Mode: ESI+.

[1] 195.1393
89.060(100)
133.086(33)
137.096(31) C9H13O+ (C3H6O lost)
109.959(28)
112.852(22)
ID: Ion C12H19O2+, likely [M+H]+ of C12H18O2; structure open. The spectrum may be mixed. Retention time: 8.4 min. Energy setting: 40.
Possible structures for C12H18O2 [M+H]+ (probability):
  C=C(C)C1CC=C(C)C(OC(C)=O)C1 0.11
  other 0.89

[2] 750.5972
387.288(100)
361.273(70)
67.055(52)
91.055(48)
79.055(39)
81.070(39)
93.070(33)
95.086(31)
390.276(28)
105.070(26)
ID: By mass alone: 105.070 C8H9+, 95.086 C7H11+, 93.070 C7H9+, 91.055 C7H7+, 81.070 C6H9+, 79.055 C6H7+, 67.055 C5H7+. Often a marker: 91.055 (benzyl or tropylium); isomers are possible. Formula candidates: C41H85NO8P+ 0.47. The spectrum may be mixed. Retention time: 8.6 min. Energy setting: 40.

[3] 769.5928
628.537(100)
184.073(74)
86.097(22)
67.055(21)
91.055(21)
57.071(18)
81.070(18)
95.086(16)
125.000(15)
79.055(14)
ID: Probably PC O-36:4, C44H82NO7P, as [M+H]+. What was isolated is the M+1 isotope of that ion. The spectrum may be mixed. Retention time: 9.0 min. Energy setting: 40.

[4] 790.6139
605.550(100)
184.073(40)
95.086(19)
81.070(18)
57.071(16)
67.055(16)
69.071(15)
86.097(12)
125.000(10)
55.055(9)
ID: By mass alone: 95.086 C7H11+, 86.097 C5H12N+, 81.070 C6H9+, 69.071 C5H9+, 67.055 C5H7+, 57.071 C4H9+, 55.055 C4H7+. The spectrum may be mixed. Retention time: 9.2 min. Energy setting: 40.

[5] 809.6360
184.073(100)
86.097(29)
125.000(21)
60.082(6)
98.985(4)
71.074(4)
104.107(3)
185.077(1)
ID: By mass alone: 86.097 C5H12N+, 60.082 C3H10N+. The spectrum may be mixed. Retention time: 9.2 min. Energy setting: 40.

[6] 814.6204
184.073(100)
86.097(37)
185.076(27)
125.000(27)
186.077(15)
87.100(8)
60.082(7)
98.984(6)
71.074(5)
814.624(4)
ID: Probably PC 38:3, C46H86NO8P, as [M+H]+. What was isolated is the M+2 isotope of that ion. Retention time: 9.4 min. Energy setting: 40.

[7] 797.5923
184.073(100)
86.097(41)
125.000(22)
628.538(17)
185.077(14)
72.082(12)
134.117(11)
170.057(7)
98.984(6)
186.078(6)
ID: Ion formula probably C45H83NO8P+. Retention time: 9.5 min. Energy setting: 40.

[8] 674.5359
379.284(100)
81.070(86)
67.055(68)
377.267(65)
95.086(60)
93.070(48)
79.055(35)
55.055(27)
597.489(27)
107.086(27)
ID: By mass alone: 107.086 C8H11+, 95.086 C7H11+, 93.070 C7H9+, 81.070 C6H9+, 79.055 C6H7+, 67.055 C5H7+, 55.055 C4H7+. Retention time: 9.7 min. Energy setting: 40.

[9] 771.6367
630.544(100)
184.073(75) C5H15NO4P+
91.055(31) C7H7+
67.055(27) C5H7+
57.071(26) C4H9+
342.308(25)
343.310(22) C23H39N2+
81.070(22) C6H9+
86.097(21) C5H12N+
628.538(20)
ID: Composition C44H88N2O6P+; not identified further. A better scan would help confirm this. The spectrum may be mixed. Retention time: 9.8 min. Energy setting: 40.

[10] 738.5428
361.272(100)
93.070(36) C7H9+
67.055(35) C5H7+
378.274(35)
81.070(27) C6H9+
91.055(26) C7H7+
79.055(26) C6H7+
105.070(20) C8H9+
119.086(17) C9H11+
95.086(16) C7H11+
ID: Composition C42H77NO7P+; not identified further. Class: Glycerophospholipids. Retention time: 9.8 min. Energy setting: 40.

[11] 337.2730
337.273(100) C21H37O3+ (precursor)
67.055(41) C5H7+
95.086(41) C7H11+
81.070(40) C6H9+
69.071(23) C5H9+
55.055(15) C4H7+
57.034(13) C3H5O+
83.086(11) C6H11+
79.055(11) C6H7+
93.070(9) C7H9+
ID: Probably MG 18:2, C21H38O4, as [M+H-H2O]+. Retention time: 10.0 min. Energy setting: 40.

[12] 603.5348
603.534(100) C39H71O4+ (precursor)
67.055(56) C5H7+
81.070(56) C6H9+
95.086(44) C7H11+
57.071(30) C4H9+
109.101(18) C8H13+
71.086(17) C5H11+
79.055(16) C6H7+
69.071(15) C5H9+
55.055(14) C4H7+
ID: Ion formula probably C39H71O4+. Retention time: 10.2 min. Energy setting: 40.

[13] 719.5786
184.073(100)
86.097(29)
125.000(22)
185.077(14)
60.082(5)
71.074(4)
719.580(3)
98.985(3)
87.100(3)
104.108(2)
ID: [M+H]+ of PC O-32:1, C40H80NO7P. What was isolated is the M+1 isotope of that ion. Retention time: 10.4 min. Energy setting: 40.

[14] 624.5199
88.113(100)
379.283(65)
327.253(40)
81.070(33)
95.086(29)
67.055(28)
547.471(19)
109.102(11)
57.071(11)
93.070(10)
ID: By mass alone: 109.102 C8H13+, 95.086 C7H11+, 93.070 C7H9+, 88.113 C5H14N+, 81.070 C6H9+, 67.055 C5H7+, 57.071 C4H9+. Retention time: 10.9 min. Energy setting: 40.

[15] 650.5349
379.283(100) C23H39O4+
353.268(58) C21H37O4+
67.055(57) C5H7+
81.070(43) C6H9+
69.071(30) C5H9+
95.086(29) C7H11+
573.486(29)
55.055(21) C4H7+
93.070(20) C7H9+
79.055(19) C6H7+
ID: Ion formula probably C39H72NO6+. Retention time: 11.2 min. Energy setting: 40.

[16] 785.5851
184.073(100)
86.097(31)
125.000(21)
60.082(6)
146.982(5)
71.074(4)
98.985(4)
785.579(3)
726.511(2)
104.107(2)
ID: Composition C42H84NNaO8P+; not identified further. Class: Glycerophospholipids. What was isolated is the M+1 isotope of that ion. The spectrum may be mixed. Retention time: 11.4 min. Energy setting: 40.

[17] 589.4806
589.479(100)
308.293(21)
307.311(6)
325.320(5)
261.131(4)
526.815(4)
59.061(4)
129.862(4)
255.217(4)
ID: Composition C35H66NaO5+; not identified further. This ion alone may not settle the call. Retention time: 11.4 min. Energy setting: 40.

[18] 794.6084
794.608(100) C44H86NNaO7P+ (precursor)
184.073(43)
86.097(35) C5H12N+
653.549(33)
735.529(26) C41H77NaO7P+ (C3H9N lost)
57.071(20) C4H9+
146.981(11) C2H5NaO4P+
71.086(10) C5H11+
125.000(9)
81.070(9) C6H9+
ID: Ion formula probably C44H86NNaO7P+. This ion alone may not settle the call. Retention time: 11.5 min. Energy setting: 40.

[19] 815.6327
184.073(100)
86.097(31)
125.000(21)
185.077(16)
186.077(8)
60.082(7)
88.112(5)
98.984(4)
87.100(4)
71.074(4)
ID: By mass alone: 86.097 C5H12N+, 60.082 C3H10N+. Retention time: 11.7 min. Energy setting: 40.

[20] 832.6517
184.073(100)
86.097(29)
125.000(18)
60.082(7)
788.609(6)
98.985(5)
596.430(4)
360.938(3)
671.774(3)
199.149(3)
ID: By mass alone: 86.097 C5H12N+, 60.082 C3H10N+. Retention time: 11.8 min. Energy setting: 40.

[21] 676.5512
379.283(100) C23H39O4+
67.055(54) C5H7+
81.070(54) C6H9+
95.086(35) C7H11+
79.055(19) C6H7+
381.300(18) C23H41O4+
93.070(18) C7H9+
405.300(17) C25H41O4+
69.070(17) C5H9+
55.055(14) C4H7+
ID: Ion C41H74NO6+, likely [M+NH4]+ of C41H70O6; structure open. Class: Glycerolipids. Retention time: 11.8 min. Energy setting: 40.

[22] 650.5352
377.267(100)
355.284(80) C21H39O4+
81.070(51) C6H9+
95.086(49) C7H11+
93.070(44) C7H9+
79.055(43) C6H7+
67.055(41) C5H7+
57.071(33) C4H9+
261.220(23)
91.055(22) C7H7+
ID: Ion formula probably C39H72NO6+. Retention time: 11.9 min. Energy setting: 40.

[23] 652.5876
60.082(100) C3H10N+
498.769(7)
88.113(7) C5H14N+
54.921(6)
79.055(6) C6H7+
102.128(6) C6H16N+
412.472(6)
164.202(5)
344.086(5)
294.135(5)
ID: Ion formula probably C40H78NO5+. Retention time: 12.1 min. Energy setting: 40.

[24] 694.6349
102.128(100)
88.113(29)
85.102(29) C6H13+
57.071(9) C4H9+
575.486(6)
411.307(6)
307.165(6)
120.880(5)
170.010(5)
ID: Ion formula probably C43H84NO5+. Retention time: 12.2 min. Energy setting: 40.

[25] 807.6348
184.073(100)
86.097(53) C5H12N+
748.561(26) C42H80NNaO6P+ (C3H9N lost)
125.000(21)
807.643(17) C45H89N2NaO6P+ (precursor)
624.569(14)
185.076(12)
146.982(10)
71.073(8)
88.113(7) C5H14N+
ID: Ion formula probably C45H89N2NaO6P+. Retention time: 12.2 min. Energy setting: 40.

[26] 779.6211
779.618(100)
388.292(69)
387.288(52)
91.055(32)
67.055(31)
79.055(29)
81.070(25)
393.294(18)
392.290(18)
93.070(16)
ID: By mass alone: 93.070 C7H9+, 91.055 C7H7+, 81.070 C6H9+, 79.055 C6H7+, 67.055 C5H7+. Often a marker: 91.055 (benzyl or tropylium); isomers are possible. The spectrum may be mixed. Retention time: 12.4 min. Energy setting: 40.

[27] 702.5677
407.314(100)
405.299(70) C25H41O4+
81.071(59) C6H9+
67.055(58) C5H7+
95.086(39) C7H11+
93.070(37) C7H9+
79.055(35) C6H7+
597.487(24) C39H65O4+ (C4H11NO2 lost)
71.050(24) C4H7O+
105.070(16) C8H9+
ID: Ion formula probably C43H76NO6+. Retention time: 12.4 min. Energy setting: 40.

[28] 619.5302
95.086(100) C7H11+
81.071(100) C6H9+
619.530(98) C39H71O5+ (precursor)
67.055(73) C5H7+
69.071(51) C5H9+
55.055(43) C4H7+
83.086(43) C6H11+
601.521(41) C39H69O4+ (H2O lost)
109.102(40) C8H13+
93.071(30) C7H9+
ID: Ion C39H71O5+, likely [M+H]+ of C39H70O5; structure open. Retention time: 12.4 min. Energy setting: 40.

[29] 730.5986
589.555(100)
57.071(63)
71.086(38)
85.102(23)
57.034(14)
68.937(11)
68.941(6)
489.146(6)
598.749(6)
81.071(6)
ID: Formula candidates: C45H80NO6+ 0.68. The first would be C45H76O6 as [M+NH4]+. Under C45H80NO6+: fragments: 589.555 C39H73O3+, 85.102 C6H13+, 81.071 C6H9+, 71.086 C5H11+, 57.071 C4H9+, 57.034 C3H5O+. The spectrum may be mixed. Retention time: 12.4 min. Energy setting: 40.

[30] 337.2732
337.273(100) C21H37O3+ (precursor)
67.055(47) C5H7+
81.070(46) C6H9+
95.086(32) C7H11+
55.055(20) C4H7+
109.102(18) C8H13+
69.071(17) C5H9+
57.034(16) C3H5O+
83.086(12) C6H11+
79.055(11) C6H7+
ID: Probably MG 18:2, C21H38O4, as [M+H-H2O]+. Retention time: 12.4 min. Energy setting: 40.

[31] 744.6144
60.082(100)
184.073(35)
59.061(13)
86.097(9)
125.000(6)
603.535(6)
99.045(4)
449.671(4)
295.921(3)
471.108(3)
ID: By mass alone: 86.097 C5H12N+, 60.082 C3H10N+, 59.061 C2H7N2+. Retention time: 12.5 min. Energy setting: 40.

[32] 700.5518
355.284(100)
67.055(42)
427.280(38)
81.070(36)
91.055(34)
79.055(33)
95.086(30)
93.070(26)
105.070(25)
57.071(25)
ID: By mass alone: 105.070 C8H9+, 95.086 C7H11+, 93.070 C7H9+, 91.055 C7H7+, 81.070 C6H9+, 79.055 C6H7+, 67.055 C5H7+, 57.071 C4H9+. Often a marker: 91.055 (benzyl or tropylium); isomers are possible. Retention time: 12.5 min. Energy setting: 40.

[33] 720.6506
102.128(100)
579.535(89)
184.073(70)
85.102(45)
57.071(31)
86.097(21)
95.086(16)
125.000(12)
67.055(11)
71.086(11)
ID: By mass alone: 102.128 C6H16N+, 95.086 C7H11+, 86.097 C5H12N+, 85.102 C6H13+, 71.086 C5H11+, 67.055 C5H7+, 57.071 C4H9+. The spectrum may be mixed. Retention time: 12.5 min. Energy setting: 40.

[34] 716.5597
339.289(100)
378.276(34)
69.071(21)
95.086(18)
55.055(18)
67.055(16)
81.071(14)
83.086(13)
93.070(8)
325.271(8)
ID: Formula candidates: C40H79NO7P+ 0.82; C47H74NO4+ 0.09. The first would be C40H78NO7P as [M+H]+. Under C40H79NO7P+: assigned ions: 378.276 C19H41NO4P+, 339.289 C21H39O3+, 95.086 C7H11+, 93.070 C7H9+, 83.086 C6H11+, 81.071 C6H9+, 69.071 C5H9+, 67.055 C5H7+, 55.055 C4H7+. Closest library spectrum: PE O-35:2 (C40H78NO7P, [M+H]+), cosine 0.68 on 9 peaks; too weak to name it. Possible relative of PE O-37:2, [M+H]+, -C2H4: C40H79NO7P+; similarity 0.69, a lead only. Retention time: 12.6 min. Energy setting: 40.

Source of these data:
Species: Mus musculus
Mass spectrometer: Thermo Q Exactive Plus Orbitrap
Study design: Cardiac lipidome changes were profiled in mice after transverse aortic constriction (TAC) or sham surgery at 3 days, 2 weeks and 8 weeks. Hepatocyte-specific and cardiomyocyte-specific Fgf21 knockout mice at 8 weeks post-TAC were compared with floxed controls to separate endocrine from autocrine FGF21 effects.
Time: 2 weeks post-surgery
Method: positive ion mode, reversed phase C18
Treatment: sham surgery (control)
Material: heart
Genotype: Fgf21 floxed control (wild type)
Dataset: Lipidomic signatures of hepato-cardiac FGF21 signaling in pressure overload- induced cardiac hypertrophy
